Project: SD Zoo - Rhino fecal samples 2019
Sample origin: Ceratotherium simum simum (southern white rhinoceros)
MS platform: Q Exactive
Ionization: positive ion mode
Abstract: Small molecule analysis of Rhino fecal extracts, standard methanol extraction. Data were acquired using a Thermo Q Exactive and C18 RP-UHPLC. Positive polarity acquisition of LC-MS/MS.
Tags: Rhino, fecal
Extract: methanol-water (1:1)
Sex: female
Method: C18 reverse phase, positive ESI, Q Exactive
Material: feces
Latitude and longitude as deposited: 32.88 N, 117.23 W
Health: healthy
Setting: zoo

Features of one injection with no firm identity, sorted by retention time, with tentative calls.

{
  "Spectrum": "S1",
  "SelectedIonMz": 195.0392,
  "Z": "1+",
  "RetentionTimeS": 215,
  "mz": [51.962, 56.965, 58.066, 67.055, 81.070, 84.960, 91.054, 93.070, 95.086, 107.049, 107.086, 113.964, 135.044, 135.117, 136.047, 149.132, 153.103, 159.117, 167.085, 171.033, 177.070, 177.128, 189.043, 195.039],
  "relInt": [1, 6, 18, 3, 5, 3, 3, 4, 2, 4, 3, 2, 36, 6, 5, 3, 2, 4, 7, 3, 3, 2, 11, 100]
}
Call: Unknown.

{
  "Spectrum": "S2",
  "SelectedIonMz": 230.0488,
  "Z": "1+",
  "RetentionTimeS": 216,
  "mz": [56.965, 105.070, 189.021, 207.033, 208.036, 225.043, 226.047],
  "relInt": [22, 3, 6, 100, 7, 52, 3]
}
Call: Reads as siloxane background ion.

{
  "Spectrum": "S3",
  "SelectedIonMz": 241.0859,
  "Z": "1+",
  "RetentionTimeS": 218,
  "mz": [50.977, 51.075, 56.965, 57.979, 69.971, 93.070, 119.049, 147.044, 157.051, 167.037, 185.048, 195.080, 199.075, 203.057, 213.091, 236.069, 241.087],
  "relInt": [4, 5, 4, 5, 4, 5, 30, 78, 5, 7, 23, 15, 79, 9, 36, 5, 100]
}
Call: C15H13O3+; most likely C15H12O3 as [M+H]+. No structure assigned.
Structure candidates for C15H12O3 [M+H]+, most likely first: 6% 2,3-bis(4-hydroxyphenyl)prop-2-enal, O=CC(=Cc1ccc(O)cc1)c1ccc(O)cc1; 3% 3,3-bis(4-hydroxyphenyl)prop-2-enal, O=CC=C(c1ccc(O)cc1)c1ccc(O)cc1; 3% 3-(4-hydroxyphenyl)-1H-isochromen-7-ol, Oc1ccc(C2=Cc3ccc(O)cc3CO2)cc1; 88% something else
Peaks: m/z 93.070 C7H9+; m/z 119.049 C8H7O+; m/z 147.044 C9H7O2+ loss of C6H6O; m/z 195.080 C14H11O+ loss of CH2O2; m/z 199.075 C13H11O2+ loss of C2H2O; m/z 213.091 C14H13O2+ loss of CO; m/z 241.087 C15H13O3+ (precursor)

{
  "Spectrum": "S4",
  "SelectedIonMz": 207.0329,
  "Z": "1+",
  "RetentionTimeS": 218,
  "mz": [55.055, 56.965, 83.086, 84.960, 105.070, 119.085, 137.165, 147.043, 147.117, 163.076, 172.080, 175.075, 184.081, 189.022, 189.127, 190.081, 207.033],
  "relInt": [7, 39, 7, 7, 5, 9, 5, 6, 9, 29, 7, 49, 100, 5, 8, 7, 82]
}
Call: Reads as calcium adduct ion (CaC9H11O3+).

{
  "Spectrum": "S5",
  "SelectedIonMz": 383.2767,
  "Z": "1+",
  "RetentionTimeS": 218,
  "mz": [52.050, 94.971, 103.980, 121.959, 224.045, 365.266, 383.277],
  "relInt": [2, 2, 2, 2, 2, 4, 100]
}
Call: Best ion formula, uncertain: C20H40NaO5+. This scan alone may not settle the call.

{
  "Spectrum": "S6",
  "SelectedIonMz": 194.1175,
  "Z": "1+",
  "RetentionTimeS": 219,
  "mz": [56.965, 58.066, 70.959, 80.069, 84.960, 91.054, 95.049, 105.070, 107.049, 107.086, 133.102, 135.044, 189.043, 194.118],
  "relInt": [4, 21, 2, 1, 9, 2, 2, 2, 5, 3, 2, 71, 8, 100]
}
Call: [M]+ of C11H16NO2; best candidate, uncertain: (4-carboxyphenyl)methyl-trimethylazanium, C[N+](C)(C)Cc1ccc(C(=O)O)cc1.
Structure candidates for C11H16NO2 [M]+, most likely first: 56% (4-carboxyphenyl)methyl-trimethylazanium, C[N+](C)(C)Cc1ccc(C(=O)O)cc1; 6% (3-carboxyphenyl)methyl-trimethylazanium, C[N+](C)(C)Cc1cccc(C(=O)O)c1; 38% something else
Peaks: m/z 58.066 C3H8N+; m/z 107.049 C7H7O+ loss of C4H9NO; m/z 107.086 C8H11+ loss of C3H5NO2; m/z 135.044 C8H7O2+ loss of C3H9N; m/z 194.118 C11H16NO2+ (precursor)

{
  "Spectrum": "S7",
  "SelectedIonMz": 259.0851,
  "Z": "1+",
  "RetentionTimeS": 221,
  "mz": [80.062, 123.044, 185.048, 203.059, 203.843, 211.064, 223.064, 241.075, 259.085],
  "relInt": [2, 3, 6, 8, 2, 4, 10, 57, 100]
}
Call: Reads as metal adduct ion.

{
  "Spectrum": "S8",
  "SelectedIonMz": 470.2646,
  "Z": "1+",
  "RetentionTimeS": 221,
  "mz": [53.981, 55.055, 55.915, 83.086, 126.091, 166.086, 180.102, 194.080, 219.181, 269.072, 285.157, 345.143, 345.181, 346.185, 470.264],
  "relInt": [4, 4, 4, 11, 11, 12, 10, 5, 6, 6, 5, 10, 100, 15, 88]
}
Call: Best ion formula, uncertain: C26H36N3O5+. May be an in-source fragment.
Peaks: m/z 55.055 C4H7+; m/z 83.086 C6H11+; m/z 126.091 C7H12NO+; m/z 166.086 C9H12NO2+; m/z 180.102 C10H14NO2+; m/z 345.181 C19H25N2O4+; m/z 470.264 C26H36N3O5+ (precursor)

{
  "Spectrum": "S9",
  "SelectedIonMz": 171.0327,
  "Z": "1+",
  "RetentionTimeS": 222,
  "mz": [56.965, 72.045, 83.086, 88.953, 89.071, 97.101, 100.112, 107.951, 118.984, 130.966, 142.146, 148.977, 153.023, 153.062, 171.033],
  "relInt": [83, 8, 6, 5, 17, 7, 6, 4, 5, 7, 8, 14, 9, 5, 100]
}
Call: Losses from the precursor: H2O to 153.023.

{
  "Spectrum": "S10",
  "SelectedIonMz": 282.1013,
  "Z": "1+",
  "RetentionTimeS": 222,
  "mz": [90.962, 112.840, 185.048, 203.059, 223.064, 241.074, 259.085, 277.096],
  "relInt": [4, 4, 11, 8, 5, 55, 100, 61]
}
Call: Reads as metal adduct ion.

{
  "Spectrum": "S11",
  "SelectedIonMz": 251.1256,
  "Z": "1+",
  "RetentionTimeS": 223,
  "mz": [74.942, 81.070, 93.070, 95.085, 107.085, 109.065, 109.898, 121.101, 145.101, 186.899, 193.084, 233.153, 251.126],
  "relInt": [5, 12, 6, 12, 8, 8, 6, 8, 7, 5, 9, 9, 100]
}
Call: C12H20NaO4+; most likely C12H20O4 as [M+Na]+. No structure assigned. This scan alone may not settle the call.
Peaks: m/z 81.070 C6H9+; m/z 93.070 C7H9+; m/z 95.085 C7H11+; m/z 107.085 C8H11+; m/z 109.065 C7H9O+; m/z 121.101 C9H13+; m/z 145.101 C11H13+; m/z 193.084 C9H14NaO3+ loss of C3H6O; m/z 251.126 C12H20NaO4+ (precursor)

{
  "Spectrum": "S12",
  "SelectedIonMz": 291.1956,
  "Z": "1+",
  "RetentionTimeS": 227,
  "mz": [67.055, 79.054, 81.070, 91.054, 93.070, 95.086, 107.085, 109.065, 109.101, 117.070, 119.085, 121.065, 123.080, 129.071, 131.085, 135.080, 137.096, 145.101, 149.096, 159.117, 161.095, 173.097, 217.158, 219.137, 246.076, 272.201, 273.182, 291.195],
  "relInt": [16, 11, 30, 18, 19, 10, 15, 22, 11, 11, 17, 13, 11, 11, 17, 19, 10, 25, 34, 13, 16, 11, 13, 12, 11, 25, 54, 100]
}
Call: Ion formula C18H27O3+; adduct and structure open.
Peaks: m/z 67.055 C5H7+; m/z 79.054 C6H7+; m/z 81.070 C6H9+; m/z 91.054 C7H7+; m/z 93.070 C7H9+; m/z 95.086 C7H11+; m/z 107.085 C8H11+; m/z 109.065 C7H9O+; m/z 109.101 C8H13+; m/z 117.070 C9H9+; m/z 119.085 C9H11+; m/z 121.065 C8H9O+; m/z 123.080 C8H11O+; m/z 129.071 C10H9+; m/z 131.085 C10H11+; m/z 135.080 C9H11O+; m/z 137.096 C9H13O+; m/z 145.101 C11H13+; m/z 149.096 C10H13O+; m/z 159.117 C12H15+; m/z 161.095 C11H13O+; m/z 173.097 C12H13O+; m/z 217.158 C15H21O+ loss of C3H6O2; m/z 291.195 C18H27O3+ (precursor)

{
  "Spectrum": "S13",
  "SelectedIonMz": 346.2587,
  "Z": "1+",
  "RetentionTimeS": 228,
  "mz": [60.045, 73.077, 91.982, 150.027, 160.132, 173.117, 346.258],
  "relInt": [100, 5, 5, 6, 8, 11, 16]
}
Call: Best ion formula, uncertain: C18H36NO5+. This scan alone may not settle the call.
Peaks: m/z 60.045 C2H6NO+; m/z 160.132 C8H18NO2+; m/z 173.117 C9H17O3+; m/z 346.258 C18H36NO5+ (precursor)

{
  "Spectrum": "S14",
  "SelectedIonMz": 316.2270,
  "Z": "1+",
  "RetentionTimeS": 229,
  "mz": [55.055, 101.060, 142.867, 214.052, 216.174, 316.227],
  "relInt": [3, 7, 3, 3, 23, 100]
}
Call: C20H30NO2+; most likely C20H29NO2 as [M+H]+. No structure assigned.
Peaks: m/z 55.055 C4H7+; m/z 101.060 C5H9O2+; m/z 216.174 C15H22N+; m/z 316.227 C20H30NO2+ (precursor)

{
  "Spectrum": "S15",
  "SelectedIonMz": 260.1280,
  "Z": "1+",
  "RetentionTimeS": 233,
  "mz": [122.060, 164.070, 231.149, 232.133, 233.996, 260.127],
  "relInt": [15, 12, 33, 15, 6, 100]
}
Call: Ion formula C15H18NO3+; adduct and structure open.
Structure candidates for C15H17NO3 [M+H]+, most likely first: 10% 2-methyl-7-(4-oxocyclohexyl)-4H-1,4-benzoxazin-3-one, CC1Oc2cc(C3CCC(=O)CC3)ccc2NC1=O; 4% 2-methyl-6-(4-oxocyclohexyl)-4H-1,4-benzoxazin-3-one, CC1Oc2ccc(C3CCC(=O)CC3)cc2NC1=O; 86% something else
Peaks: m/z 122.060 C7H8NO+; m/z 164.070 C9H10NO2+ loss of C6H8O; m/z 232.133 C14H18NO2+ loss of CO; m/z 260.127 C15H18NO3+ (precursor)

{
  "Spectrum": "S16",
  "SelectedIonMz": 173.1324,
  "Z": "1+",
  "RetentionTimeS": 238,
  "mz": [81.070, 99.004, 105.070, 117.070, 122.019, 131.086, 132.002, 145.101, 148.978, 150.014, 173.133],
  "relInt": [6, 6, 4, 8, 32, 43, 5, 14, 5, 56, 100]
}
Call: Ion formula C13H17+; adduct and structure open.

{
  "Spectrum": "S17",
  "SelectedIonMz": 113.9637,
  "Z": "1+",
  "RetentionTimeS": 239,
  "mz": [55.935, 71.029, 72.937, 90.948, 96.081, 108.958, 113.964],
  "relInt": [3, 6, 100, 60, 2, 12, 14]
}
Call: Reads as iron adduct ion (FeC2H4NO+).

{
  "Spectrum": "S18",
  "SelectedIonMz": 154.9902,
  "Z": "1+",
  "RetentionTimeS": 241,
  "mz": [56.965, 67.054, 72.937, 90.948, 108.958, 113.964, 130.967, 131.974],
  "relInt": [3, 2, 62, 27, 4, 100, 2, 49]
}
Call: Reads as inorganic or metal-containing ion.

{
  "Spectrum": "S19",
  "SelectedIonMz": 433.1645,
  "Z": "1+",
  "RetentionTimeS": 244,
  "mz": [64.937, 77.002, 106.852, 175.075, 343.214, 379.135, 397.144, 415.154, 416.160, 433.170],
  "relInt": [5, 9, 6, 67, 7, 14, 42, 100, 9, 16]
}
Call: Losses from the precursor: H2O to 415.154, 2 H2O to 397.144. Formula candidates: C26H25O6+ 0.88. Assuming C26H25O6+: assigned ions: 415.154 C26H23O5+, 397.144 C26H21O4+, 175.075 C11H11O2+.
